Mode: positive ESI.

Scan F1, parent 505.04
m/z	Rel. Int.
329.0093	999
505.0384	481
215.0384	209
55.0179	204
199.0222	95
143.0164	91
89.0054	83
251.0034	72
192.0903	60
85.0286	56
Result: Fragments with one fitting formula: 85.0286 C4H5O2+, 55.0179 C3H3O+. Formula: undetermined. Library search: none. Retention time: 4.0 min.

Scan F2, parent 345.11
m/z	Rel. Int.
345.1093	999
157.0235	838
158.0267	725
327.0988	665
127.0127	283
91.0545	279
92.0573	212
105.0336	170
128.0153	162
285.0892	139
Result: Fragments with one fitting formula: 91.0545 C7H7+. Commonly read as 91.0545 (benzyl or tropylium), though other structures fit. Formula: undetermined. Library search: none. Retention time: 3.9 min.

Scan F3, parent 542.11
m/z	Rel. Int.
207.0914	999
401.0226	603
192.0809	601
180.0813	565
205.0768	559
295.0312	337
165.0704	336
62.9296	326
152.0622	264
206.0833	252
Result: Formula: undetermined. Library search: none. Retention time: 3.7 min.

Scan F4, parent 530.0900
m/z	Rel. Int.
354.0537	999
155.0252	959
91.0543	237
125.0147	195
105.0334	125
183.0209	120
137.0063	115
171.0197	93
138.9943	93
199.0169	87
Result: Fragments with one fitting formula: 91.0543 C7H7+. Commonly read as 91.0543 (benzyl or tropylium), though other structures fit. Formula: undetermined. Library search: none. Retention time: 4.0 min.

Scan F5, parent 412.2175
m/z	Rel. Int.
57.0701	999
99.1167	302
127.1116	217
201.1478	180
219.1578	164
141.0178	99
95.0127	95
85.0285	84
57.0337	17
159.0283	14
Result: Fragments with one fitting formula: 127.1116 C8H15O+, 99.1167 C7H15+, 95.0127 C5H3O2+, 85.0285 C4H5O2+, 57.0701 C4H9+. Formula: undetermined. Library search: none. Retention time: 4.0 min.

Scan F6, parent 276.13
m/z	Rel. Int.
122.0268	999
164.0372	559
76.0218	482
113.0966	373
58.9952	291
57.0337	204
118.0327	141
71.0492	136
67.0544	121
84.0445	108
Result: Fragments with one fitting formula: 84.0445 C4H6NO+, 71.0492 C4H7O+, 67.0544 C5H7+, 57.0337 C3H5O+. Formula: undetermined. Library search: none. Retention time: 3.9 min.

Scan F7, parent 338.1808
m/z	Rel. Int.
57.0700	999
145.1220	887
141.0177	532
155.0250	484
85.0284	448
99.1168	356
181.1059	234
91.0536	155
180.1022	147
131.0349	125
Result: Fragments with one fitting formula: 145.1220 C8H17O2+, 99.1168 C7H15+, 85.0284 C4H5O2+, 57.0700 C4H9+. Formula: undetermined. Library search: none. Retention time: 4.0 min.

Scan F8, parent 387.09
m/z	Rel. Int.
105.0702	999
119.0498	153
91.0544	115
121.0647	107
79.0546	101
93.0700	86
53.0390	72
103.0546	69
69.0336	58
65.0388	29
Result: Fragments with one fitting formula: 121.0647 C8H9O+, 105.0702 C8H9+, 103.0546 C8H7+, 93.0700 C7H9+, 91.0544 C7H7+, 79.0546 C6H7+, 69.0336 C4H5O+, 53.0390 C4H5+. Formula: undetermined. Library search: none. Retention time: 3.8 min.

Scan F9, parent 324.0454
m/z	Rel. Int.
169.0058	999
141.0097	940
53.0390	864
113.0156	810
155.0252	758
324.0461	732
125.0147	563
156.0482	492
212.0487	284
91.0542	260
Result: Fragments with one fitting formula: 91.0542 C7H7+, 53.0390 C4H5+. Commonly read as 91.0542 (benzyl or tropylium), though other structures fit. Formula: undetermined. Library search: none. Retention time: 3.9 min.

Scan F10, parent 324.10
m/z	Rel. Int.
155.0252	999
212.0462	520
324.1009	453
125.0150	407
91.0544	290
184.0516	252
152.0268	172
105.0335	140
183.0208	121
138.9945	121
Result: Fragments with one fitting formula: 91.0544 C7H7+. Commonly read as 91.0544 (benzyl or tropylium), though other structures fit. Formula: undetermined. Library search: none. Retention time: 3.7 min.

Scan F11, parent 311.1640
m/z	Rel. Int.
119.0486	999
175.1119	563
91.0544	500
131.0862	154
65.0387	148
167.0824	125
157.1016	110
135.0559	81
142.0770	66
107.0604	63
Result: Fragments with one fitting formula: 157.1016 C12H13+, 107.0604 C6H7N2+, 91.0544 C7H7+, 65.0387 C5H5+. Commonly read as 91.0544 (benzyl or tropylium), though other structures fit. Formula: undetermined. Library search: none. Retention time: 3.7 min.

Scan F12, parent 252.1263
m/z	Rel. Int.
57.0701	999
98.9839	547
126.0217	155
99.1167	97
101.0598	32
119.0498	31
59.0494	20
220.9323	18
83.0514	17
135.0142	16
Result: Fragments with one fitting formula: 99.1167 C7H15+, 57.0701 C4H9+. Formula: undetermined. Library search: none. Retention time: 3.7 min.

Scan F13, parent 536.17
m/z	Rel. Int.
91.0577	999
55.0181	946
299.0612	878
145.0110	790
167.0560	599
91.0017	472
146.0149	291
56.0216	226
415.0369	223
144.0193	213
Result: Fragments with one fitting formula: 167.0560 C6H7N4O2+, 55.0181 C3H3O+. Formula: undetermined. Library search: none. Retention time: 3.4 min.

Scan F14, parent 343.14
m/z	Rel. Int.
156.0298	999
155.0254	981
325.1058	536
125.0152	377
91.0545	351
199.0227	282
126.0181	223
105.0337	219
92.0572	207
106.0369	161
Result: Fragments with one fitting formula: 126.0181 C5H4NO3+, 91.0545 C7H7+. Commonly read as 91.0545 (benzyl or tropylium), though other structures fit. Formula: undetermined. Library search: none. Retention time: 4.0 min.

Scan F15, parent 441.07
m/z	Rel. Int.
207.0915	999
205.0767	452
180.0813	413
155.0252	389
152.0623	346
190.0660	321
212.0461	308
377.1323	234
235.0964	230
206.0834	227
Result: Formula: undetermined. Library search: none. Retention time: 3.6 min.

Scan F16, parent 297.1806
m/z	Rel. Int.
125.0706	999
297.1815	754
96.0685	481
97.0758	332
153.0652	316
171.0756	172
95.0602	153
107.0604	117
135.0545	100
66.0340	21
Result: Fragments with one fitting formula: 125.0706 C6H9N2O+, 107.0604 C6H7N2+, 97.0758 C5H9N2+, 95.0602 C5H7N2+. Formula: undetermined. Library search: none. Retention time: 3.7 min.

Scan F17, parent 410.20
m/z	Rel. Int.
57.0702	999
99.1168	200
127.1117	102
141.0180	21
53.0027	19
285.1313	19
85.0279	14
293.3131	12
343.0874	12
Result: Fragments with one fitting formula: 127.1117 C8H15O+, 99.1168 C7H15+, 57.0702 C4H9+. Formula: undetermined. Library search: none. Retention time: 3.6 min.

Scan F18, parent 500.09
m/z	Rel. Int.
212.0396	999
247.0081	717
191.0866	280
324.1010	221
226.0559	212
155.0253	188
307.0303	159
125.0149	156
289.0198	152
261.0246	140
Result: Formula: undetermined. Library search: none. Retention time: 3.9 min.

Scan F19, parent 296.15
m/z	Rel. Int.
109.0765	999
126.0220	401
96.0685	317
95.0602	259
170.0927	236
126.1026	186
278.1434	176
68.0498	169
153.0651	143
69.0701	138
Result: Fragments with one fitting formula: 126.1026 C6H12N3+, 109.0765 C6H9N2+, 95.0602 C5H7N2+, 69.0701 C5H9+, 68.0498 C4H6N+. Formula: undetermined. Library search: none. Retention time: 4.0 min.

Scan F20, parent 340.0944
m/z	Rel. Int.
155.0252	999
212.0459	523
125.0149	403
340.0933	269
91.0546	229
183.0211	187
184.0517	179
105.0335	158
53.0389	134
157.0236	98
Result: Fragments with one fitting formula: 91.0546 C7H7+, 53.0389 C4H5+. Commonly read as 91.0546 (benzyl or tropylium), though other structures fit. Formula: undetermined. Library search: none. Retention time: 3.8 min.

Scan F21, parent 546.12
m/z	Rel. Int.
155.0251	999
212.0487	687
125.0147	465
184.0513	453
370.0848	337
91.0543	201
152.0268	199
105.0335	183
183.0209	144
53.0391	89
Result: Fragments with one fitting formula: 91.0543 C7H7+, 53.0391 C4H5+. Commonly read as 91.0543 (benzyl or tropylium), though other structures fit. Formula: undetermined. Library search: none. Retention time: 3.7 min.

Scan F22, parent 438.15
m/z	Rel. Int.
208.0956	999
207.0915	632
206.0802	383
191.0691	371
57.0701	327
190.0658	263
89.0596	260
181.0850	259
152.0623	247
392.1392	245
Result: Fragments with one fitting formula: 89.0596 C4H9O2+, 57.0701 C4H9+. Commonly read as 89.0596 (polyethylene glycol unit), though other structures fit. Formula: undetermined. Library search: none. Retention time: 3.6 min.

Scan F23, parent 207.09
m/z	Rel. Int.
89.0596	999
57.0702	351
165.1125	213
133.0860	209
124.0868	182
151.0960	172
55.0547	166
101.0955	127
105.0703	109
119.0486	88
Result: Fragments with one fitting formula: 105.0703 C8H9+, 89.0596 C4H9O2+, 57.0702 C4H9+, 55.0547 C4H7+. Commonly read as 89.0596 (polyethylene glycol unit), though other structures fit. Formula: undetermined. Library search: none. Retention time: 3.7 min.

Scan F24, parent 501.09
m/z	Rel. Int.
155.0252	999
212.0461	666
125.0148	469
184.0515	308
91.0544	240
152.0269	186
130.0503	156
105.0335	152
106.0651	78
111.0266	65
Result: Fragments with one fitting formula: 130.0503 C5H8NO3+, 106.0651 C7H8N+, 91.0544 C7H7+. Commonly read as 91.0544 (benzyl or tropylium), though other structures fit. Formula: undetermined. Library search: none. Retention time: 3.7 min.

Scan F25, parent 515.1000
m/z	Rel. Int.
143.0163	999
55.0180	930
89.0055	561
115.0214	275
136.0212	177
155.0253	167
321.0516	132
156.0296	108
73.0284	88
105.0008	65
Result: Fragments with one fitting formula: 156.0296 C6H6NO4+, 73.0284 C3H5O2+, 55.0180 C3H3O+. Formula: undetermined. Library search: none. Retention time: 3.9 min.

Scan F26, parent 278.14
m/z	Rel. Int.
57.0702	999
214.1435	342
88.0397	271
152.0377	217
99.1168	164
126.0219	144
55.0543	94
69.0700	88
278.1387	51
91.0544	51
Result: Fragments with one fitting formula: 99.1168 C7H15+, 91.0544 C7H7+, 88.0397 C3H6NO2+, 69.0700 C5H9+, 57.0702 C4H9+, 55.0543 C4H7+. Formula: undetermined. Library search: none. Retention time: 3.9 min.

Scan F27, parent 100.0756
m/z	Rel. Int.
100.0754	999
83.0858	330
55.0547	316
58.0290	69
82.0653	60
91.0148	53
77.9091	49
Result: Fragments with one fitting formula: 82.0653 C5H8N+, 58.0290 C2H4NO+, 55.0547 C4H7+. Formula: undetermined. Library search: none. Retention time: 1.8 min.

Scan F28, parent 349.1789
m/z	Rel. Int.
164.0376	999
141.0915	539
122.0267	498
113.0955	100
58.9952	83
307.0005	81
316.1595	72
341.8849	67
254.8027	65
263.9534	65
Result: Fragments with one fitting formula: 141.0915 C8H13O2+. Formula: undetermined. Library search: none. Retention time: 3.8 min.

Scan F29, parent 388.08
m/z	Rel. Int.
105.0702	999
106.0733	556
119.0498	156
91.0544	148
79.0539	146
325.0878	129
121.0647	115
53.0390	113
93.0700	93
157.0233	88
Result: Fragments with one fitting formula: 121.0647 C8H9O+, 105.0702 C8H9+, 93.0700 C7H9+, 91.0544 C7H7+, 79.0539 C6H7+, 53.0390 C4H5+. Formula: undetermined. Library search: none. Retention time: 3.8 min.

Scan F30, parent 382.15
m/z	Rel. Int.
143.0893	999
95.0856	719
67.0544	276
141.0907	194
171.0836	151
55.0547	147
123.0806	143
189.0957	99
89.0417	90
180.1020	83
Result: Fragments with one fitting formula: 141.0907 C8H13O2+, 123.0806 C8H11O+, 95.0856 C7H11+, 67.0544 C5H7+, 55.0547 C4H7+. Formula: undetermined. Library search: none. Retention time: 4.0 min.

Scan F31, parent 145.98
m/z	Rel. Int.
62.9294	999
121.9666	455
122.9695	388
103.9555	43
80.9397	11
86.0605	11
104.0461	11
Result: Likely inorganic or metal-containing ion. Confidence 0.80. Retention time: 0.2 min.

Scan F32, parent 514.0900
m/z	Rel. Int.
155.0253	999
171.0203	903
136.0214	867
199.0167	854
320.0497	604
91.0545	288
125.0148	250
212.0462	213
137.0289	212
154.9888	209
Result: Fragments with one fitting formula: 91.0545 C7H7+. Commonly read as 91.0545 (benzyl or tropylium), though other structures fit. Formula: undetermined. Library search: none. Retention time: 3.9 min.

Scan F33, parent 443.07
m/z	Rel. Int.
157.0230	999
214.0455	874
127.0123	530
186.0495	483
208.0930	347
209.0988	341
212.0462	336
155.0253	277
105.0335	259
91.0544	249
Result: Fragments with one fitting formula: 91.0544 C7H7+. Commonly read as 91.0544 (benzyl or tropylium), though other structures fit. Formula: undetermined. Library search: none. Retention time: 3.6 min.

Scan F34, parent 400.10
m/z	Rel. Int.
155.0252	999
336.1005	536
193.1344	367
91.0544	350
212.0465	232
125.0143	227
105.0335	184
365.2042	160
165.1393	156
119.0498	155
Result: Fragments with one fitting formula: 91.0544 C7H7+. Commonly read as 91.0544 (benzyl or tropylium), though other structures fit. Formula: undetermined. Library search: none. Retention time: 3.7 min.

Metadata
Species: Homo sapiens
MS platform: Q Exactive
Preparation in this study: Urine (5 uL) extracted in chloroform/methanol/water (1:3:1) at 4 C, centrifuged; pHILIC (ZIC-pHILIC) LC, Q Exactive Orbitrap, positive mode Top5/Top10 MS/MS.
Method: pHILIC, Q Exactive, positive mode MS/MS
Clinical group: resistant hypertension patients
Extract: chloroform/methanol/water (1:3:1)
Smoking: ExSmoker
Material: urine
Title: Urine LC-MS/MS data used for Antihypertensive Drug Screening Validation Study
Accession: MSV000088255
